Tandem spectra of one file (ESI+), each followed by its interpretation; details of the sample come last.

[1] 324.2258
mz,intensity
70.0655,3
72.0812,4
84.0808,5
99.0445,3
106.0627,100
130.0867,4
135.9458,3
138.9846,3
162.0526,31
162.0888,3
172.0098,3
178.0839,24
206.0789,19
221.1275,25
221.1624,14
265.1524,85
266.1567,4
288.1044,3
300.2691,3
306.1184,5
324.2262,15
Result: Losses from the precursor: C3H9N to 265.1524. Low-mass fragments fit 84.0808 C5H10N+. No formula scored well. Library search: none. Elutes at 0.3 min.

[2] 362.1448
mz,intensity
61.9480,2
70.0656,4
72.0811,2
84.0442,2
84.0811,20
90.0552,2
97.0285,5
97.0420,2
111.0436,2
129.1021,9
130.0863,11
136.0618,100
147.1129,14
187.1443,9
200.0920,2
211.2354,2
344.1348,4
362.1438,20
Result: Low-mass fragments fit 147.1129 C6H15N2O2+, 130.0863 C6H12NO2+, 97.0285 C5H5O2+, 84.0811 C5H10N+. Candidate ion formulas, none certain: C16H20N5O5+ 0.19. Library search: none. Elutes at 0.3 min.

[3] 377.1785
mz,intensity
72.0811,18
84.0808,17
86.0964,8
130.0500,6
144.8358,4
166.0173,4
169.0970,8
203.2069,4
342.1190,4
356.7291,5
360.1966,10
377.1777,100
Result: Low-mass fragments fit 130.0500 C5H8NO3+, 86.0964 C5H12N+, 84.0808 C5H10N+, 72.0811 C4H10N+. No formula scored well. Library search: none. Elutes at 0.4 min.

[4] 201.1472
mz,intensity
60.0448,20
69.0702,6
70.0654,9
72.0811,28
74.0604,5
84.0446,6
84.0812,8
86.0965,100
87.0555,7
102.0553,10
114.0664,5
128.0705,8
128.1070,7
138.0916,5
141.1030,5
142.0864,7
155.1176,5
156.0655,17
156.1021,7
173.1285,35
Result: Low-mass fragments fit 156.1021 C8H14NO2+, 142.0864 C7H12NO2+, 128.1070 C7H14NO+, 69.0702 C5H9+. No formula scored well. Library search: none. Elutes at 0.5 min.

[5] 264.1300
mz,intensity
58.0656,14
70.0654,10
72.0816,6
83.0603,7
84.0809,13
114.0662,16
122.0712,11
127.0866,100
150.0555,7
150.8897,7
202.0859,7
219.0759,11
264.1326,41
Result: Candidate ion formulas, none certain: C8H18N5O5+ 0.66. The first would be C8H17N5O5 as [M+H]+. Under C8H18N5O5+: peaks explained: 127.0866 C6H11N2O+, 122.0712 C6H8N3+, 114.0662 C4H8N3O+, 84.0809 C5H10N+, 83.0603 C4H7N2+, 72.0816 C4H10N+, 70.0654 C4H8N+, 58.0656 C3H8N+. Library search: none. Elutes at 0.5 min.

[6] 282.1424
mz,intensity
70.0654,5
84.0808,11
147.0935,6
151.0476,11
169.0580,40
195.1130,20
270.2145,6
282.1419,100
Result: Ion formula probably C11H21N3NaO4+. Another ion of the same compound would help confirm this. (p = 0.63). Elutes at 0.5 min.
Assigned peaks: m/z 70.0654 C4H8N+ | m/z 84.0808 C5H10N+ | m/z 151.0476 C5H8N2NaO2+ | m/z 169.0580 C5H10N2NaO3+ | m/z 195.1130 C10H15N2O2+ (CH6NNaO2 lost) | m/z 282.1419 C11H21N3NaO4+ precursor

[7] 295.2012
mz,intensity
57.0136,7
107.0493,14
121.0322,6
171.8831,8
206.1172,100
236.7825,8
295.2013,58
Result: Likely formula C16H26N2O3 ([M+H]+, ion C16H27N2O3+). (p = 0.76). Elutes at 0.9 min.
Assigned peaks: m/z 107.0493 C7H7O+ | m/z 206.1172 C12H16NO2+ (C4H11NO lost) | m/z 295.2013 C16H27N2O3+ precursor

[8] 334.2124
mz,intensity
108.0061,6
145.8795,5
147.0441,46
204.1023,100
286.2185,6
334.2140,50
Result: Likely formula C18H27N3O3 ([M+H]+, ion C18H28N3O3+). (p = 0.80). Elutes at 2.1 min.
Assigned peaks: m/z 147.0441 C9H7O2+ | m/z 204.1023 C12H14NO2+ | m/z 334.2140 C18H28N3O3+ precursor

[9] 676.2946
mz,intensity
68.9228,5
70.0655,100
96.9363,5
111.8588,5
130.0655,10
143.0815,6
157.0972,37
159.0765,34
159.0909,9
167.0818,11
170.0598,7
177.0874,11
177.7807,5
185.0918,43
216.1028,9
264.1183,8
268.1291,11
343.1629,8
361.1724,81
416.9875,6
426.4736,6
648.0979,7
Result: Likely formula C30H41N7O11 ([M+H]+, ion C30H42N7O11+). Likely class: Polypeptides. (p = 0.90). Elutes at 2.3 min.
Assigned peaks: m/z 70.0655 C4H8N+ | m/z 130.0655 C9H8N+ | m/z 143.0815 C6H11N2O2+ | m/z 157.0972 C7H13N2O2+ | m/z 159.0765 C6H11N2O3+ | m/z 159.0909 C10H11N2+ | m/z 167.0818 C8H11N2O2+ | m/z 170.0598 C11H8NO+ | m/z 185.0918 C8H13N2O3+ | m/z 216.1028 C13H14NO2+ | m/z 264.1183 C9H18N3O6+

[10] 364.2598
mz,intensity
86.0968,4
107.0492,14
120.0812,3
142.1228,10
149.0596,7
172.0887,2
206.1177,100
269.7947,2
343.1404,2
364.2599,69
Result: Likely formula C20H33N3O3 ([M+H]+, ion C20H34N3O3+). (p = 0.79). Elutes at 2.5 min.
Assigned peaks: m/z 107.0492 C7H7O+ | m/z 142.1228 C8H16NO+ | m/z 149.0596 C9H9O2+ | m/z 206.1177 C12H16NO2+ | m/z 364.2599 C20H34N3O3+ precursor
Candidates for C20H33N3O3 [M+H]+, with the chance of each: CCCC(=O)NCCCCNCCCNC(=O)CCc1ccc(O)cc1 (in silico): 0.17 | not listed: 0.83

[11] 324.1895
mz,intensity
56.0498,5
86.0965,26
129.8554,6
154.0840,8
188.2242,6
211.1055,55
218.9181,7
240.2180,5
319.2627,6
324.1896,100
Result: Ion formula probably C14H27N3NaO4+. (p = 0.74). Elutes at 2.7 min.
Assigned peaks: m/z 56.0498 C3H6N+ | m/z 86.0965 C5H12N+ | m/z 154.0840 C6H13NNaO2+ | m/z 211.1055 C8H16N2NaO3+ | m/z 324.1896 C14H27N3NaO4+ precursor

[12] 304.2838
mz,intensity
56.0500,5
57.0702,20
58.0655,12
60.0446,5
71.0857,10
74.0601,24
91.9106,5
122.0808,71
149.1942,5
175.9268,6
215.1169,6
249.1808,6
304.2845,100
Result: Likely formula C17H37NO3 ([M+H]+, ion C17H38NO3+). (p = 0.77). Elutes at 5.3 min.
Assigned peaks: m/z 56.0500 C3H6N+ | m/z 57.0702 C4H9+ | m/z 58.0655 C3H8N+ | m/z 60.0446 C2H6NO+ | m/z 71.0857 C5H11+ | m/z 74.0601 C3H8NO+ | m/z 122.0808 C4H12NO3+ | m/z 304.2845 C17H38NO3+ precursor
Candidates for C17H37NO3 [M+H]+, with the chance of each: N,N-bis(2-hydroxyethyl)tridecan-1-amine oxide, CCCCCCCCCCCCC[N+]([O-])(CCO)CCO: 0.51 | CCCCCCCCCCCC(C)[N+]([O-])(CCO)CCO (in silico): 0.03 | not listed: 0.46

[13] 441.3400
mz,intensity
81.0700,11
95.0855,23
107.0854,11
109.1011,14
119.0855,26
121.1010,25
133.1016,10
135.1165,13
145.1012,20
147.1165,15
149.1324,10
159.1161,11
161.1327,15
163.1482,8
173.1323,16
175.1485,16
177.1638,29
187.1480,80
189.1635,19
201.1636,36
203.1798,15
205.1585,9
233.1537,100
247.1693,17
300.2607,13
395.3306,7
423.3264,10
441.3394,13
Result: Candidate ion formulas, none certain: C26H49O3S+ 0.53. Under C26H49O3S+: assigned ions: 233.1537 C15H21O2+, 205.1585 C14H21O+, 203.1798 C15H23+, 201.1636 C15H21+, 189.1635 C14H21+, 187.1480 C14H19+, 177.1638 C13H21+, 175.1485 C13H19+, 173.1323 C13H17+, 163.1482 C12H19+, 161.1327 C12H17+, 159.1161 C12H15+, 149.1324 C11H17+, 147.1165 C11H15+, 145.1012 C11H13+, 135.1165 C10H15+, 133.1016 C10H13+, 121.1010 C9H13+, 119.0855 C9H11+, 109.1011 C8H13+, 107.0854 C8H11+, 95.0855 C7H11+, 81.0700 C6H9+. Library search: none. Elutes at 5.8 min.

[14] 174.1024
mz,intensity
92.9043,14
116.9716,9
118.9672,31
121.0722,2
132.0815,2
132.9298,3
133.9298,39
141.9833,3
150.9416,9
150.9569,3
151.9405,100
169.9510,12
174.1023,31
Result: Ion formula probably C10H12N3+. This scan alone may not settle the call. Much of the strong signal is not assigned to this ion. Elutes at 11.8 min.

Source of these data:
Organism: Mus musculus
Mass spectrometer: Q Exactive
Material: feces
Treatment: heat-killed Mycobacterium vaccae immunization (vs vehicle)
Setting: chronic disruption of rhythms
Method: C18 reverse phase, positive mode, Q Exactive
Time: day -1
Social defeat: SD
Latitude and longitude as deposited: 40.10 N, 107.25 W
Strain: C57BL/6N
Study: ONR Primary - Stool
MassIVE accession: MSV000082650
